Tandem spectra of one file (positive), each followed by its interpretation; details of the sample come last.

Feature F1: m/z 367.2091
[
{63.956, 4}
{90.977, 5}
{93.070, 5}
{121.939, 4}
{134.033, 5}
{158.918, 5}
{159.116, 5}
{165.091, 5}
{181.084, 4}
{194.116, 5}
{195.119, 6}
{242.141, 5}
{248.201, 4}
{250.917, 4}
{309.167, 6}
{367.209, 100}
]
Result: Ion formula probably C18H32NaO6+. This scan alone may not settle the call. Elutes at 3.3 min.

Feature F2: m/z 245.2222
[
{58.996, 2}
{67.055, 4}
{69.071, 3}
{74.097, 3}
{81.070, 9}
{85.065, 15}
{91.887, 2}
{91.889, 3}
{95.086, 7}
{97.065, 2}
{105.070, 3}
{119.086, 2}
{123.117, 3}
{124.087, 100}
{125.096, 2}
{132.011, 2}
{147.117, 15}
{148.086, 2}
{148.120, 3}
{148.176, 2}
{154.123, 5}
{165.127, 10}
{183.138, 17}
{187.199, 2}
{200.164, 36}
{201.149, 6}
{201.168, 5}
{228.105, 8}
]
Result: Neutral losses: C2H7N to 200.164. Fragments with one fitting formula: 85.065 C5H9O+. Elutes at 3.5 min.

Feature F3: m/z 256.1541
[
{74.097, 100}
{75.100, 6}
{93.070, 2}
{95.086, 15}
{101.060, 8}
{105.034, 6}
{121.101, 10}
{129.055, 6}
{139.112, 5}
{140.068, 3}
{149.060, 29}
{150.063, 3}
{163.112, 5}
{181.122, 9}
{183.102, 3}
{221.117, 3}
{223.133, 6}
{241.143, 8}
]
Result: Ion formula probably C13H22NO4+. Class: Benzene and substituted derivatives. Elutes at 3.2 min.
Peaks: 95.086 = C7H11+; 101.060 = C5H9O2+; 105.034 = C7H5O+; 121.101 = C9H13+; 129.055 = C6H9O3+; 139.112 = C9H15O+; 163.112 = C11H15O+ loss of C2H7NO3; 181.122 = C11H17O2+ loss of C2H5NO2

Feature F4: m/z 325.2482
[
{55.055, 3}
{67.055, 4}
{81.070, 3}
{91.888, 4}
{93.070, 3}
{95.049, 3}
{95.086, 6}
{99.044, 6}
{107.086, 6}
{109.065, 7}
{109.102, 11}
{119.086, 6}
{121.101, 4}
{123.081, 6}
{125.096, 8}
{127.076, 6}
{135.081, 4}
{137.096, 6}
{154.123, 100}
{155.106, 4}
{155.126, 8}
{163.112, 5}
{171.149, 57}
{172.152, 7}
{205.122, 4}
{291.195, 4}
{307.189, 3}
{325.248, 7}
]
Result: Likely formula C18H32N2O3 ([M+H]+, ion C18H33N2O3+). Elutes at 3.3 min.
Peaks: 95.086 = C7H11+; 99.044 = C5H7O2+; 107.086 = C8H11+; 109.065 = C7H9O+; 109.102 = C8H13+; 119.086 = C9H11+; 123.081 = C8H11O+; 125.096 = C8H13O+; 127.076 = C7H11O2+; 137.096 = C9H13O+; 154.123 = C9H16NO+; 155.106 = C9H15O2+; 163.112 = C11H15O+; 171.149 = C9H19N2O+; 325.248 = C18H33N2O3+ precursor

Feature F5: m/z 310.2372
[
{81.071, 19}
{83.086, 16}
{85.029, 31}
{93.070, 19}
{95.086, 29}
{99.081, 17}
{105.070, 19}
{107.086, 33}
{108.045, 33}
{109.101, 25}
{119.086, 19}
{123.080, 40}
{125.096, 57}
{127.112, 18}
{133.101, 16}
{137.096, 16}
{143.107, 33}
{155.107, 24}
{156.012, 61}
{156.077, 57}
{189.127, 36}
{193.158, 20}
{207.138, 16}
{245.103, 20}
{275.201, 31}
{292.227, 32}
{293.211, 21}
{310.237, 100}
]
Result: The ion is C18H32NO3+. Elutes at 3.4 min.
Peaks: 81.071 = C6H9+; 83.086 = C6H11+; 85.029 = C4H5O2+; 93.070 = C7H9+; 95.086 = C7H11+; 99.081 = C6H11O+; 105.070 = C8H9+; 107.086 = C8H11+; 108.045 = C6H6NO+; 109.101 = C8H13+; 119.086 = C9H11+; 123.080 = C8H11O+; 125.096 = C8H13O+; 127.112 = C8H15O+; 133.101 = C10H13+; 137.096 = C9H13O+; 143.107 = C8H15O2+; 155.107 = C9H15O2+; 193.158 = C13H21O+; 207.138 = C13H19O2+; 275.201 = C18H27O2+ loss of H2O + NH3; 292.227 = C18H30NO2+ loss of H2O; 310.237 = C18H32NO3+ precursor

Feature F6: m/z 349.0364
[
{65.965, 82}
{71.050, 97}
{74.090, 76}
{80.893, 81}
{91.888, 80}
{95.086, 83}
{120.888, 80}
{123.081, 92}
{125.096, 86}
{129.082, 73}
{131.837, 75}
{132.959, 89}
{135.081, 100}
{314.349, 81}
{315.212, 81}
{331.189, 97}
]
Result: The ion is C12H14KN4O4S+. This ion alone may not settle the call. Elutes at 3.4 min.

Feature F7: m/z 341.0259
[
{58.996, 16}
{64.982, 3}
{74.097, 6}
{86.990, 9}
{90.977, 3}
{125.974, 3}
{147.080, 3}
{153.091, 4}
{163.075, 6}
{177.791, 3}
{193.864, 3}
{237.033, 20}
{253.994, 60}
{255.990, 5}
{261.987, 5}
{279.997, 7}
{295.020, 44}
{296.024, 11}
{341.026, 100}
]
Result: Likely formula C13H12N2O5S2 ([M+H]+, ion C13H13N2O5S2+). Class: Carboxylic acids and derivatives. Elutes at 3.4 min.
Peaks: 58.996 = C2H3S+; 86.990 = C3H3OS+; 147.080 = C10H11O+; 163.075 = C10H11O2+; 237.033 = C10H9N2O3S+; 253.994 = C10H8NO3S2+ loss of C3H5NO2; 279.997 = C11H8N2O3S2+•; 341.026 = C13H13N2O5S2+ precursor

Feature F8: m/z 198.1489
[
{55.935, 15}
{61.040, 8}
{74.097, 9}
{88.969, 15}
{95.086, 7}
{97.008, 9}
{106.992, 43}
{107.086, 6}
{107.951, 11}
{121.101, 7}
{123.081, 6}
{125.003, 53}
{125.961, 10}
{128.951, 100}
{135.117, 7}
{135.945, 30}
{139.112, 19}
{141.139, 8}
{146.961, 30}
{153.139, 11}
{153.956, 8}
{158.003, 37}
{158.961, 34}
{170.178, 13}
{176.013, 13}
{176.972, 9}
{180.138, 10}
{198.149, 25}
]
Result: Ion formula probably C11H20NO2+. This scan alone may not settle the call. Much of the strong signal is not assigned to this ion. Elutes at 3.1 min.

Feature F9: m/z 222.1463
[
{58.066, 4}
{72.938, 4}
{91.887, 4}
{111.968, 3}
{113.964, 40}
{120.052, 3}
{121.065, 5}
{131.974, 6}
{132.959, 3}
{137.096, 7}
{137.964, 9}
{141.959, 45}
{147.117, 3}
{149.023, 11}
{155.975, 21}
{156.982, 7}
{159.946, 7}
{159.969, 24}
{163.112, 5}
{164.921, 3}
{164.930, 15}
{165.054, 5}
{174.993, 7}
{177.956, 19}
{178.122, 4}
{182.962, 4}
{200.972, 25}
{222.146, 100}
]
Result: The ion is C11H21NNaO2+. This ion alone may not settle the call. Much of the strong signal is not assigned to this ion. Elutes at 3.5 min.

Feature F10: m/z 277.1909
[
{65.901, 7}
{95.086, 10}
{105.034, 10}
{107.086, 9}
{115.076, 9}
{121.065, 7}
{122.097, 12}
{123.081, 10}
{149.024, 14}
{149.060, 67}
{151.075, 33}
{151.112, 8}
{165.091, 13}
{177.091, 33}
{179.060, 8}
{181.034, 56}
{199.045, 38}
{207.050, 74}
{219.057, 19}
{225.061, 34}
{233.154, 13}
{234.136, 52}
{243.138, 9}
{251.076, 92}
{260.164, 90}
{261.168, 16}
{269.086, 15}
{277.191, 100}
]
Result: Ion formula probably C16H25N2O2+. This ion alone may not settle the call. Elutes at 3.2 min.

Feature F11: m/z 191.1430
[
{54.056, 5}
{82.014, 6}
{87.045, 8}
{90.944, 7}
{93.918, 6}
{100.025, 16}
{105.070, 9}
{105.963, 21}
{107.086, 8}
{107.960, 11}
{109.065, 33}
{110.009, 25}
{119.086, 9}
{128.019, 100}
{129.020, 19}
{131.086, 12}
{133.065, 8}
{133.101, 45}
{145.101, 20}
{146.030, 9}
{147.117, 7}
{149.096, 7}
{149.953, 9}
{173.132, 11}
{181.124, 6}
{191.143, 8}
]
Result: The ion is C13H19O+. This scan alone may not settle the call. Much of the strong signal is not assigned to this ion. Elutes at 3.3 min.

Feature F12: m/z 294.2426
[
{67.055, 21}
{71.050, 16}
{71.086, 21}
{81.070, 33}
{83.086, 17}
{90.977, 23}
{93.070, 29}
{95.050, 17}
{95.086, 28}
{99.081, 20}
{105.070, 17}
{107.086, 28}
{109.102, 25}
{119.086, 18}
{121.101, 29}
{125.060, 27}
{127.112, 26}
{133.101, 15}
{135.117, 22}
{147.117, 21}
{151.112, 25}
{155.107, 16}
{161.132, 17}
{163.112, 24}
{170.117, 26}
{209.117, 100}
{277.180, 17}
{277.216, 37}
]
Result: The ion is C18H32NO2+. Elutes at 3.5 min.
Peaks: 67.055 = C5H7+; 71.050 = C4H7O+; 71.086 = C5H11+; 81.070 = C6H9+; 83.086 = C6H11+; 93.070 = C7H9+; 95.050 = C6H7O+; 95.086 = C7H11+; 99.081 = C6H11O+; 105.070 = C8H9+; 107.086 = C8H11+; 109.102 = C8H13+; 119.086 = C9H11+; 121.101 = C9H13+; 125.060 = C7H9O2+; 127.112 = C8H15O+; 133.101 = C10H13+; 135.117 = C10H15+; 147.117 = C11H15+; 151.112 = C10H15O+; 155.107 = C9H15O2+; 161.132 = C12H17+; 163.112 = C11H15O+; 170.117 = C9H16NO2+; 277.216 = C18H29O2+ loss of NH3

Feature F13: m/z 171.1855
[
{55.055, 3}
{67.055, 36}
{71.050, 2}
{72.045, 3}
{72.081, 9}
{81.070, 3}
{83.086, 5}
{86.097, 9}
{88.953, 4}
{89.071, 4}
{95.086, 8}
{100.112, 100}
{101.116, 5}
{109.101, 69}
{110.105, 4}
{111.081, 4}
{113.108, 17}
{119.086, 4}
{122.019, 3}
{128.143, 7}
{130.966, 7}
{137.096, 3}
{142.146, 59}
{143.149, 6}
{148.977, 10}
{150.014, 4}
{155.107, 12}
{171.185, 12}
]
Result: Likely formula C10H22N2 ([M+H]+, ion C10H23N2+). Elutes at 3.5 min.
Peaks: 67.055 = C5H7+; 72.081 = C4H10N+ loss of C6H13N; 83.086 = C6H11+ loss of C4H12N2; 86.097 = C5H12N+ loss of C5H11N; 100.112 = C6H14N+ loss of C4H9N; 113.108 = C6H13N2+ loss of C4H10; 128.143 = C8H18N+ loss of C2H5N; 171.185 = C10H23N2+ precursor

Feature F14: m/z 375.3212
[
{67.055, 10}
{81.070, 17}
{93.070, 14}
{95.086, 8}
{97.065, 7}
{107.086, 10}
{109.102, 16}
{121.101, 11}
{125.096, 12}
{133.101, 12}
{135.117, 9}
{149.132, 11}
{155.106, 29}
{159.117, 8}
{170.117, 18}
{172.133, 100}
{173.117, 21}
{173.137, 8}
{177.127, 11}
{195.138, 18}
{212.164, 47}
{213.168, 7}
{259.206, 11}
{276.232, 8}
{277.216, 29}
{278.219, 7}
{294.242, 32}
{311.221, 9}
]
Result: Fragments with one fitting formula: 173.117 C9H17O3+, 172.133 C9H18NO2+, 170.117 C9H16NO2+, 159.117 C12H15+, 149.132 C11H17+, 135.117 C10H15+, 133.101 C10H13+, 125.096 C8H13O+, 121.101 C9H13+, 109.102 C8H13+, 107.086 C8H11+, 97.065 C6H9O+, 95.086 C7H11+, 93.070 C7H9+, 81.070 C6H9+. Elutes at 3.5 min.

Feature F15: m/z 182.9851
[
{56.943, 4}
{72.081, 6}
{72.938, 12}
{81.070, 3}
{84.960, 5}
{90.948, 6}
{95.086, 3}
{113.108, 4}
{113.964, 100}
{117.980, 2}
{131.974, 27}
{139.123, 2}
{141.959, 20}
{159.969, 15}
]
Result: Likely inorganic or metal-containing ion. Elutes at 3.5 min.

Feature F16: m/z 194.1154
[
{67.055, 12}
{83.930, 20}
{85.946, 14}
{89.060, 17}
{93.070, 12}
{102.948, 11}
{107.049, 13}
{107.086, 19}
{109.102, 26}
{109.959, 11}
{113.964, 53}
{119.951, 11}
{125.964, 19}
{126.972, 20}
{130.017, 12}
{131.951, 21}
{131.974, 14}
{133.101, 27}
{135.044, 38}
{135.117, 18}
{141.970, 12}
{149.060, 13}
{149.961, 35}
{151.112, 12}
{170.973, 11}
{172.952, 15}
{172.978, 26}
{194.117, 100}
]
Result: Likely inorganic or metal-containing ion. This scan alone may not settle the call. Elutes at 3.1 min.

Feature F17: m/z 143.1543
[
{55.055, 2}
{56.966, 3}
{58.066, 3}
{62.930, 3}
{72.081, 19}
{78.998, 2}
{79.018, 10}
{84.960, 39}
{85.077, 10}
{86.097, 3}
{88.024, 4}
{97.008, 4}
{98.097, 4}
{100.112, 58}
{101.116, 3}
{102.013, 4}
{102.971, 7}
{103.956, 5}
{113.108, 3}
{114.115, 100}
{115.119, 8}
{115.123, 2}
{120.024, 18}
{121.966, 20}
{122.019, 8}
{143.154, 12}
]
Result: Likely formula C8H18N2 ([M+H]+, ion C8H19N2+). Elutes at 3.1 min.
Peaks: 72.081 = C4H10N+ loss of C4H9N; 85.077 = C4H9N2+ loss of C4H10; 98.097 = C6H12N+ loss of C2H7N; 100.112 = C6H14N+ loss of C2H5N; 143.154 = C8H19N2+ precursor

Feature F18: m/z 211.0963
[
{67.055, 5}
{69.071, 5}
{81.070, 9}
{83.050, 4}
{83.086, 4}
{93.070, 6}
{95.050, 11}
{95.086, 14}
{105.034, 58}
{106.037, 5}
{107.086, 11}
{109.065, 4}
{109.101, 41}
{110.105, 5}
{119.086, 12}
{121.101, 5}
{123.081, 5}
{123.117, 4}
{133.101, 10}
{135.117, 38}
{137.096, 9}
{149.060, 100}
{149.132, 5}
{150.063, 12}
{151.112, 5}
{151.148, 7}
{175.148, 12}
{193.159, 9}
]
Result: Tentatively 2-(2-Hydroxyethoxy)ethyl benzoate, O=C(OCCOCCO)c1ccccc1 (C11H14O4, [M+H]+). Class: Benzene and substituted derivatives. Elutes at 3.4 min.
Peaks: 67.055 = C5H7+; 69.071 = C5H9+; 81.070 = C6H9+; 83.050 = C5H7O+; 83.086 = C6H11+; 93.070 = C7H9+; 95.050 = C6H7O+; 95.086 = C7H11+; 105.034 = C7H5O+; 107.086 = C8H11+; 109.065 = C7H9O+; 109.101 = C8H13+; 119.086 = C9H11+ loss of C2H4O4; 121.101 = C9H13+ loss of C2H2O4; 123.081 = C8H11O+ loss of C3H4O3; 123.117 = C9H15+ loss of C2O4; 133.101 = C10H13+ loss of CH2O4; 137.096 = C9H13O+ loss of C2H2O3; 149.060 = C9H9O2+ loss of C2H6O2
Ranked candidates for C11H14O4 [M+H]+: 2-(2-Hydroxyethoxy)ethyl benzoate, O=C(OCCOCCO)c1ccccc1 (0.65); none of these (0.35)

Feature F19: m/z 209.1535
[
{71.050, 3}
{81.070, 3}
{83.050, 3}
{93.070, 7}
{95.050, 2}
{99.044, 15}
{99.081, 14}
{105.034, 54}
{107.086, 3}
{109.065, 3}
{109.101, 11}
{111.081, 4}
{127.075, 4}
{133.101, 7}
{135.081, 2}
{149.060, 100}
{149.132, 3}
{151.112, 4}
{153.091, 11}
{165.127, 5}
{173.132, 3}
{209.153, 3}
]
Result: Likely formula C13H20O2 ([M+H]+, ion C13H21O2+). Elutes at 3.3 min.
Peaks: 93.070 = C7H9+; 99.044 = C5H7O2+; 99.081 = C6H11O+; 105.034 = C7H5O+; 109.101 = C8H13+; 111.081 = C7H11O+ loss of C6H10O; 127.075 = C7H11O2+ loss of C6H10; 133.101 = C10H13+ loss of C3H8O2; 153.091 = C9H13O2+ loss of C4H8; 165.127 = C11H17O+ loss of C2H4O; 209.153 = C13H21O2+ precursor

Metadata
Species: Homo sapiens
Acquired on: Q Exactive
Study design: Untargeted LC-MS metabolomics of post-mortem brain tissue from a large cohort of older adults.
Material: brain tissue
Study: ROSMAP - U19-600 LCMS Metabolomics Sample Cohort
Keywords: brain
